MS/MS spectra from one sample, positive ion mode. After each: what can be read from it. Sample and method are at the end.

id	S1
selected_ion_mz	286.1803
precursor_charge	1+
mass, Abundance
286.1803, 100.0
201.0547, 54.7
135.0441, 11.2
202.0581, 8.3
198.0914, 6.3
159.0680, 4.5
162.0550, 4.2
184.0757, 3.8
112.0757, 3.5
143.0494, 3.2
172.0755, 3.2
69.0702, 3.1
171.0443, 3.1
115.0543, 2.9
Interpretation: C18H24NO2+; most likely C18H23NO2 as [M+H]+. No structure assigned. tR 4.5 min.

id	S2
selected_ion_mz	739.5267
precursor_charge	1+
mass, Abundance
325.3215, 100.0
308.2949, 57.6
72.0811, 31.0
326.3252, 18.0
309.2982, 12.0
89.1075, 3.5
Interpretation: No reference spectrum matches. Formula candidates: C44H71N2O7+ (68% of fragment height). Low-mass fragments fit 72.0811 C4H10N+. tR 4.6 min.

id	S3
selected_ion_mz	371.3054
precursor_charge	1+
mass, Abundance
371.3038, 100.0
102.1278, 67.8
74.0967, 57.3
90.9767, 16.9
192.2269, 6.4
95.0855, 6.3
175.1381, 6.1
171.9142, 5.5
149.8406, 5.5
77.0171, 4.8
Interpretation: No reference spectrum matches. Formula candidates: C24H39N2O+ (53% of fragment height). Top candidate: [M+H]+ of C24H38N2O. Assuming C24H39N2O+: fragment formulas: 102.1278 C6H16N+, 95.0855 C7H11+, 74.0967 C4H12N+. tR 4.7 min.

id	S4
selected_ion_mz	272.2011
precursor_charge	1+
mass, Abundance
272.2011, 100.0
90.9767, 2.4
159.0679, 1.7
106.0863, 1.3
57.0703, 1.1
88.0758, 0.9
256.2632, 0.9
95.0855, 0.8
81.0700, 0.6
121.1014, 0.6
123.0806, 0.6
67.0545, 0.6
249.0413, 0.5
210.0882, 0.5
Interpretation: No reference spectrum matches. Formula: undetermined. Low-mass fragments fit 123.0806 C8H11O+, 121.1014 C9H13+, 95.0855 C7H11+, 88.0758 C4H10NO+, 81.0700 C6H9+, 67.0545 C5H7+, 57.0703 C4H9+. tR 4.8 min.

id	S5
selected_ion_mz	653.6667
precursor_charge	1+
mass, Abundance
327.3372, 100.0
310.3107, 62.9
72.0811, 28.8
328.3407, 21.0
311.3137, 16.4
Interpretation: Tentative composition C40H85N4O2+. tR 4.9 min.
Peak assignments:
- 327.3372 C20H43N2O+
- 310.3107 C20H40NO+
- 72.0811 C4H10N+

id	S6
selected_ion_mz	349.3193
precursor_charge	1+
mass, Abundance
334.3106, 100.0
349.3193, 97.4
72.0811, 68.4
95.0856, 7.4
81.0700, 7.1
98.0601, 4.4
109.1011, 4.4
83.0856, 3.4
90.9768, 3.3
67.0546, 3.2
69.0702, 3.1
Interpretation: Ion formula C20H42N2NaO+; adduct and structure open. This ion alone may not settle the call. tR 4.9 min.

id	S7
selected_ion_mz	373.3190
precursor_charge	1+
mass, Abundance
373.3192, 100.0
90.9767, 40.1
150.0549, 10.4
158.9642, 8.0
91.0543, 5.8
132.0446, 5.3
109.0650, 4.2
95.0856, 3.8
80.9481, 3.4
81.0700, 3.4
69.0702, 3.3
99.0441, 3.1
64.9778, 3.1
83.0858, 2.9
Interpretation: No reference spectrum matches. Formula: undetermined. Low-mass fragments fit 109.0650 C7H9O+, 99.0441 C5H7O2+, 95.0856 C7H11+, 91.0543 C7H7+, 83.0858 C6H11+, 81.0700 C6H9+, 69.0702 C5H9+. tR 4.9 min.

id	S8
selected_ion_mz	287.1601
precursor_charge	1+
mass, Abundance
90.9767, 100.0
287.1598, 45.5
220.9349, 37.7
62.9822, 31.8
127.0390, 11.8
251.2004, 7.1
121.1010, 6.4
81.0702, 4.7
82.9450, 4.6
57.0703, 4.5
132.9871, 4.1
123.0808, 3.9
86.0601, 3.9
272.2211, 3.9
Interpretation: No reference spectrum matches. Formula: undetermined. Low-mass fragments fit 127.0390 C6H7O3+, 121.1010 C9H13+. tR 5.0 min.

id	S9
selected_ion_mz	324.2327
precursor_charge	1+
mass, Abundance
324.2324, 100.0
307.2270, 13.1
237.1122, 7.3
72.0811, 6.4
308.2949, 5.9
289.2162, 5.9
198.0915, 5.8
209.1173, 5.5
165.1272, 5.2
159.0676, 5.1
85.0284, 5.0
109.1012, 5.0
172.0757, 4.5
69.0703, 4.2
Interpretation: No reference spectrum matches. Formula: undetermined. Low-mass fragments fit 165.1272 C11H17O+, 109.1012 C8H13+, 85.0284 C4H5O2+, 72.0811 C4H10N+, 69.0703 C5H9+. tR 5.1 min.

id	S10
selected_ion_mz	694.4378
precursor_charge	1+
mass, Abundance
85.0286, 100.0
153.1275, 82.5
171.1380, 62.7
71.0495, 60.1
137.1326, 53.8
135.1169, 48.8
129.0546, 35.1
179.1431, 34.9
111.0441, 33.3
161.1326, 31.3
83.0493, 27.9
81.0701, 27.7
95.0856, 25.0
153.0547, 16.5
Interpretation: Tentatively CCCCCCC=CCC(CC(=O)O)OC(=O)CC(CCCCCCC)OC1OC(C)C(O)C(O)C1OC1OC(C)C(O)C(O)C1O or a related isomer (C34H60O13, [M+NH4]+). Class: Fatty Acyls. tR 5.5 min.
Peak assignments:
- 179.1431 C12H19O+
- 171.1380 C10H19O2+
- 161.1326 C12H17+
- 153.1275 C10H17O+
- 153.0547 C8H9O3+
- 137.1326 C10H17+
- 135.1169 C10H15+
- 129.0546 C6H9O3+
- 111.0441 C6H7O2+
- 95.0856 C7H11+
- 85.0286 C4H5O2+
- 83.0493 C5H7O+
- 81.0701 C6H9+
- 71.0495 C4H7O+
Structure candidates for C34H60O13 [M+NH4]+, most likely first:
- CCCCCCC=CCC(CC(=O)O)OC(=O)CC(CCCCCCC)OC1OC(C)C(O)C(O)C1OC1OC(C)C(O)C(O)C1O: 17%
- CCCCCC=CCCC(CC(=O)OC(CCCCCCC)CC(=O)O)OC1OC(C)C(O)C(O)C1OC1OC(C)C(O)C(O)C1O: 3%
- not listed: 80%

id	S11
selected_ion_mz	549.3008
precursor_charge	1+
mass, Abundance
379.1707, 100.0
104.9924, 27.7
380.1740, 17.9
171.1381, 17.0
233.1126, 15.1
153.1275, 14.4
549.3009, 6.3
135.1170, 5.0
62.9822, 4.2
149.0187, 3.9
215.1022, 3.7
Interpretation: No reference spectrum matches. Formula: undetermined. Low-mass fragments fit 171.1381 C10H19O2+, 153.1275 C10H17O+, 135.1170 C10H15+. tR 5.6 min.

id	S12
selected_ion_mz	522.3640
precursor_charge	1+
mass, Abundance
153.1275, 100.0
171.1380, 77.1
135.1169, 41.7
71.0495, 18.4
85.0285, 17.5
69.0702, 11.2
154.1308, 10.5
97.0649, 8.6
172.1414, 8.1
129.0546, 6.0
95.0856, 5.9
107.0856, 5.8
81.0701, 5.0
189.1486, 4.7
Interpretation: Likely Rha-C10-C10, CCCCCCCC(CC(=O)O)OC(=O)CC(CCCCCCC)OC1OC(C)C(O)C(O)C1O or a close isomer (C26H48O9, [M+NH4]+). Class: Fatty Acyls. tR 5.6 min.
Peak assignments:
- 189.1486 C10H21O3+
- 171.1380 C10H19O2+
- 153.1275 C10H17O+
- 135.1169 C10H15+
- 129.0546 C6H9O3+
- 107.0856 C8H11+
- 97.0649 C6H9O+
- 95.0856 C7H11+
- 85.0285 C4H5O2+
- 81.0701 C6H9+
- 71.0495 C4H7O+
- 69.0702 C5H9+
Structure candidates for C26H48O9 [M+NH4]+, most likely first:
- Rha-C10-C10, CCCCCCCC(CC(=O)O)OC(=O)CC(CCCCCCC)OC1OC(C)C(O)C(O)C1O: 75%
- not listed: 25%

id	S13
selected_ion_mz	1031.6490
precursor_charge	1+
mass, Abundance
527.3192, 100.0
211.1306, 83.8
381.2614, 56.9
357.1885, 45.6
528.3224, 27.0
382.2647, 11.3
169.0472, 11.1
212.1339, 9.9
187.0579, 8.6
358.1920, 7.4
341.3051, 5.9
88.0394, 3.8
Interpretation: Ion formula C52H96NaO18+; adduct and structure open. Class: Fatty Acyls. tR 5.6 min.
Peak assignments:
- 381.2614 C20H38NaO5+
- 357.1885 C16H30NaO7+
- 341.3051 C21H41O3+
- 211.1306 C10H20NaO3+
- 187.0579 C6H12NaO5+
- 169.0472 C6H10NaO4+

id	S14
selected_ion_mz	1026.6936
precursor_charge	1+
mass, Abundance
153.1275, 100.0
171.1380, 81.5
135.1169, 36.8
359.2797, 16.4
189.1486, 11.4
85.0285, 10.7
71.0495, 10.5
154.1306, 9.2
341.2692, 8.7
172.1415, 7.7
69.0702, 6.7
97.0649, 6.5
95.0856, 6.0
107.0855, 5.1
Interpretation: Likely Rha-C10-C10, CCCCCCCC(CC(=O)O)OC(=O)CC(CCCCCCC)OC1OC(C)C(O)C(O)C1O or a close isomer (C26H48O9, [2M+NH4]+). This ion alone may not settle the call. tR 5.6 min.
Peak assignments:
- 359.2797 C20H39O5+
- 341.2692 C20H37O4+
- 189.1486 C10H21O3+
- 171.1380 C10H19O2+
- 153.1275 C10H17O+
- 135.1169 C10H15+
- 107.0855 C8H11+
- 97.0649 C6H9O+
- 95.0856 C7H11+
- 85.0285 C4H5O2+
- 71.0495 C4H7O+
- 69.0702 C5H9+

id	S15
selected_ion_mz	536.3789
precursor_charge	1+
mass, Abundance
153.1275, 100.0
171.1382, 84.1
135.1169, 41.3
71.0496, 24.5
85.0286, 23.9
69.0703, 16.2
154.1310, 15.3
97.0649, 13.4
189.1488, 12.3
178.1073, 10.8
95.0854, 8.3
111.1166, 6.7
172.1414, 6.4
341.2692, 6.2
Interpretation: C27H54NO9+; most likely C27H50O9 as [M+NH4]+. No structure assigned. tR 5.6 min.
Peak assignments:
- 341.2692 C20H37O4+
- 189.1488 C10H21O3+
- 178.1073 C7H16NO4+
- 171.1382 C10H19O2+
- 153.1275 C10H17O+
- 135.1169 C10H15+
- 111.1166 C8H15+
- 97.0649 C6H9O+
- 95.0854 C7H11+
- 85.0286 C4H5O2+
- 71.0496 C4H7O+
- 69.0703 C5H9+
Structure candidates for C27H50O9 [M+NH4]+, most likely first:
- CCCCCCCCC(CC(=O)OC(CCCCCCC)CC(=O)O)OC1OC(C)C(O)C(O)C1O: 14%
- not listed: 86%

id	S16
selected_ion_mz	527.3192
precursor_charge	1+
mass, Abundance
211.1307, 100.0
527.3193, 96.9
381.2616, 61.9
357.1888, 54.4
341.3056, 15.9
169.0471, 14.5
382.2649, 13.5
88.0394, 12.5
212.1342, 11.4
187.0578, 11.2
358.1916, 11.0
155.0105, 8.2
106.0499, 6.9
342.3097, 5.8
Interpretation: Likely Rha-C10-C10, CCCCCCCC(CC(=O)O)OC(=O)CC(CCCCCCC)OC1OC(C)C(O)C(O)C1O or a close isomer (C26H48O9, [M+Na]+). Class: Fatty Acyls. tR 5.7 min.
Peak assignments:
- 527.3193 precursor
- 381.2616 C20H38NaO5+
- 357.1888 C16H30NaO7+
- 341.3056 C21H41O3+
- 211.1307 C10H20NaO3+
- 187.0578 C6H12NaO5+
- 169.0471 C6H10NaO4+
Structure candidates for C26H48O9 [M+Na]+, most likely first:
- Rha-C10-C10, CCCCCCCC(CC(=O)O)OC(=O)CC(CCCCCCC)OC1OC(C)C(O)C(O)C1O: 79%
- not listed: 21%

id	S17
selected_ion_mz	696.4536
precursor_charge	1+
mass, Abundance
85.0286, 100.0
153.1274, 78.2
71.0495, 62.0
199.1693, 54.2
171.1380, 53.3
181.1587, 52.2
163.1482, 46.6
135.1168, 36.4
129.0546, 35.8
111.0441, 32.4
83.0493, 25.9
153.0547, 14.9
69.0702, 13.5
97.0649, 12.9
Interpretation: Tentatively CCCCCCCCCC(CC(=O)OC(CCCCCCC)CC(=O)O)OC1OC(C)C(O)C(O)C1OC1OC(C)C(O)C(O)C1O or a related isomer (C34H62O13, [M+NH4]+). Class: Fatty Acyls. tR 5.7 min.
Peak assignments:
- 199.1693 C12H23O2+
- 181.1587 C12H21O+
- 171.1380 C10H19O2+
- 163.1482 C12H19+
- 153.1274 C10H17O+
- 153.0547 C8H9O3+
- 135.1168 C10H15+
- 129.0546 C6H9O3+
- 111.0441 C6H7O2+
- 97.0649 C6H9O+
- 85.0286 C4H5O2+
- 83.0493 C5H7O+
- 71.0495 C4H7O+
- 69.0702 C5H9+
Structure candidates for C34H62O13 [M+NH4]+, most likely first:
- CCCCCCCCCC(CC(=O)OC(CCCCCCC)CC(=O)O)OC1OC(C)C(O)C(O)C1OC1OC(C)C(O)C(O)C1O: 7%
- CCCCCCCCCC(CC(=O)O)OC(=O)CC(CCCCCCC)OC1OC(C)C(O)C(O)C1OC1OC(C)C(O)C(O)C1O: 5%
- not listed: 88%

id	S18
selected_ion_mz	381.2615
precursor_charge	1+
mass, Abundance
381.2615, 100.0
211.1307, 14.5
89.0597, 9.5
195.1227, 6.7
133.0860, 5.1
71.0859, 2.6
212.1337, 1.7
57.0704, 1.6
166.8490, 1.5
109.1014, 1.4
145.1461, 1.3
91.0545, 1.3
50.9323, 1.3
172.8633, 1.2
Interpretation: Tentative composition C20H38NaO5+. tR 6.0 min.
Peak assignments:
- 381.2615 precursor
- 211.1307 C10H20NaO3+
- 195.1227 C8H19O5+
- 109.1014 C8H13+
- 91.0545 C7H7+
- 71.0859 C5H11+
- 57.0704 C4H9+

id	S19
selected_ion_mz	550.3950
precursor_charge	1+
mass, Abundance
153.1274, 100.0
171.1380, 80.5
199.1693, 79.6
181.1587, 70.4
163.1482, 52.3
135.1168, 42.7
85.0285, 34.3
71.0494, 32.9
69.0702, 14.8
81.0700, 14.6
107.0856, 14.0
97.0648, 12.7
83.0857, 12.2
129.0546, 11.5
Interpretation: C28H56NO9+; most likely C28H52O9 as [M+NH4]+. No structure assigned. Class: Fatty Acyls. tR 6.1 min.
Peak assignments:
- 199.1693 C12H23O2+
- 181.1587 C12H21O+
- 171.1380 C10H19O2+
- 163.1482 C12H19+
- 153.1274 C10H17O+
- 135.1168 C10H15+
- 129.0546 C6H9O3+
- 107.0856 C8H11+
- 97.0648 C6H9O+
- 85.0285 C4H5O2+
- 83.0857 C6H11+
- 81.0700 C6H9+
- 71.0494 C4H7O+
- 69.0702 C5H9+
Structure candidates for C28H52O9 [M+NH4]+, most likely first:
- CCCCCCCCCC(CC(=O)O)OC(=O)CC(CCCCCCC)OC1OC(C)C(O)C(O)C1O: 30%
- CCCCCCCCCC(CC(=O)OC(CCCCCCC)CC(=O)O)OC1OC(C)C(O)C(O)C1O: 24%
- not listed: 46%

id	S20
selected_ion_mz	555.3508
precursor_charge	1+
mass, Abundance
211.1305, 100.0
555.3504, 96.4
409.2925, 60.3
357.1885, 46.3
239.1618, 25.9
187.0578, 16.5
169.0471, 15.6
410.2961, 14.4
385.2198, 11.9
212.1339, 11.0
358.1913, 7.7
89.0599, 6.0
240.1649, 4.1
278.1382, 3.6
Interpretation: Tentatively CCCCCCCCCC(CC(=O)O)OC(=O)CC(CCCCCCC)OC1OC(C)C(O)C(O)C1O or a related isomer (C28H52O9, [M+Na]+). tR 6.1 min.
Peak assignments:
- 555.3504 precursor
- 409.2925 C22H42NaO5+
- 385.2198 C18H34NaO7+
- 357.1885 C16H30NaO7+
- 239.1618 C12H24NaO3+
- 211.1305 C10H20NaO3+
- 187.0578 C6H12NaO5+
- 169.0471 C6H10NaO4+
- 89.0599 C4H9O2+
Structure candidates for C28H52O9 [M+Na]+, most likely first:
- CCCCCCCCCC(CC(=O)O)OC(=O)CC(CCCCCCC)OC1OC(C)C(O)C(O)C1O: 40%
- CCCCCCCCCC(CC(=O)OC(CCCCCCC)CC(=O)O)OC1OC(C)C(O)C(O)C1O: 15%
- not listed: 45%

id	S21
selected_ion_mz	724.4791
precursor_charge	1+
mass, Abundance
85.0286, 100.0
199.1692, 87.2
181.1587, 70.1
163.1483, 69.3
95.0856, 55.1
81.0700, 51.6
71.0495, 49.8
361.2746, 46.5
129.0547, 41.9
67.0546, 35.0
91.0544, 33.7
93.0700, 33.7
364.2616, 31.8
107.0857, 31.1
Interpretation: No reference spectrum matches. Formula candidates: C43H66NO8+ (100% of fragment height). Top candidate: [M+H]+ of C43H65NO8. Assuming C43H66NO8+: fragment formulas: 361.2746 C23H37O3+, 199.1692 C12H23O2+, 181.1587 C12H21O+, 163.1483 C12H19+, 129.0547 C6H9O3+, 107.0857 C8H11+, 95.0856 C7H11+, 93.0700 C7H9+, 91.0544 C7H7+, 85.0286 C4H5O2+, 81.0700 C6H9+, 71.0495 C4H7O+, 67.0546 C5H7+. tR 6.3 min.

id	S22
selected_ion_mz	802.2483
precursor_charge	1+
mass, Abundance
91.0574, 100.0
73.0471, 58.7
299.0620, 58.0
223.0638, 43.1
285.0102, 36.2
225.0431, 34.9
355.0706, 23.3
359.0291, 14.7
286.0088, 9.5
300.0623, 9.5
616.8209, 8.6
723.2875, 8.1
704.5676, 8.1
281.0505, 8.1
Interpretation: Reads as siloxane background ion. tR 7.7 min.

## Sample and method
Species: Homo sapiens
Acquired on: Q Exactive
Sample: material: human milk
Accession: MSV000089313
